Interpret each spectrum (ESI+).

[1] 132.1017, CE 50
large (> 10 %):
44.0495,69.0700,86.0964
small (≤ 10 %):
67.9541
Neutral losses: CH2O2 to 86.0964. [M+H]+ of C6H13NO2; probably Leucine, CC(C)CC(N)C(=O)O or a near isomer. Retention time: 12.2 min.
Candidates for C6H13NO2 [M+H]+, with the chance of each: Leucine, CC(C)CC(N)C(=O)O: 0.82; none of these: 0.18

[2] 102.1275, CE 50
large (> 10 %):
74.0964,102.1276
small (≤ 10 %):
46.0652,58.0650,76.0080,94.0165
Neutral losses: C2H4 to 74.0964, C4H8 to 46.0652. C6H16N+; most likely C6H15N as [M+H]+. No structure assigned. Retention time: 12.2 min.
Candidates for C6H15N [M+H]+, with the chance of each: Triethylamine, CCN(CC)CC: 0.41; hexylamine, CCCCCCN: 0.19; methanidyl(pentan-2-yl)azanium, [CH2-][NH2+]C(C)CCC: 0.05; none of these: 0.35

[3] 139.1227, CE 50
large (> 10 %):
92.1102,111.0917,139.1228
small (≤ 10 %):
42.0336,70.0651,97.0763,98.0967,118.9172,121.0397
Neutral losses: C2H4 to 111.0917, C3H6 to 97.0763. Composition C8H15N2+; not identified further. Retention time: 12.2 min.

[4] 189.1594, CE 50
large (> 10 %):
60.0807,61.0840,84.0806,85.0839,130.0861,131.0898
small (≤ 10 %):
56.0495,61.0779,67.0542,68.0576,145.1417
Neutral losses: C3H9N to 130.0861. Composition C9H21N2O2+; not identified further. Some main peaks are unassigned, so the spectrum may be mixed. Retention time: 12.2 min.

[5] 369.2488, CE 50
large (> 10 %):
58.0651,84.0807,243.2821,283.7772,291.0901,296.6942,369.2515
Tentative composition C18H33N4O4+. A better scan would help confirm this. Retention time: 12.2 min.

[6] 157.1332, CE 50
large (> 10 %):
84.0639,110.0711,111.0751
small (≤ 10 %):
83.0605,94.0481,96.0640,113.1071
Composition C8H17N2O+; not identified further. A better scan would help confirm this. Some main peaks are unassigned, so the spectrum may be mixed. The spectrum may be mixed. Retention time: 12.2 min.

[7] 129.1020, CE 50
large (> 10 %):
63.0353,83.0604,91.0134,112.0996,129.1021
Neutral losses: C2H6O to 83.0604. C6H13N2O+; most likely C6H12N2O as [M+H]+. No structure assigned. Retention time: 12.2 min.
Candidates for C6H12N2O [M+H]+, with the chance of each: N-(3,4,5,6-tetrahydro-2H-azepin-7-yl)hydroxylamine, ONC1=NCCCCC1: 0.15; none of these: 0.85

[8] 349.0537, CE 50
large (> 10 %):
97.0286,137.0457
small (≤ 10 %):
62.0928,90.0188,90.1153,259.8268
[M+H]+ of C10H13N4O8P; probably Inosine-5'-monophosphate, O=c1nc[nH]c2c1ncn2C1OC(COP(=O)(O)O)C(O)C1O or a near isomer. Retention time: 12.2 min.
Candidates for C10H13N4O8P [M+H]+, with the chance of each: Inosine-5'-monophosphate, O=c1nc[nH]c2c1ncn2C1OC(COP(=O)(O)O)C(O)C1O: 0.30; Inosine 2'-phosphate, O=c1nc[nH]c2c1ncn2C1OC(CO)C(O)C1OP(=O)(O)O: 0.03; none of these: 0.67

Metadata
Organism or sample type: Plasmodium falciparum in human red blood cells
Instrument: Thermo Orbitrap Exploris 240
Material: red blood cells
Health: infected
Strain: PfD7-GFP
Time: 12 h
Dose: 41 µM
Sample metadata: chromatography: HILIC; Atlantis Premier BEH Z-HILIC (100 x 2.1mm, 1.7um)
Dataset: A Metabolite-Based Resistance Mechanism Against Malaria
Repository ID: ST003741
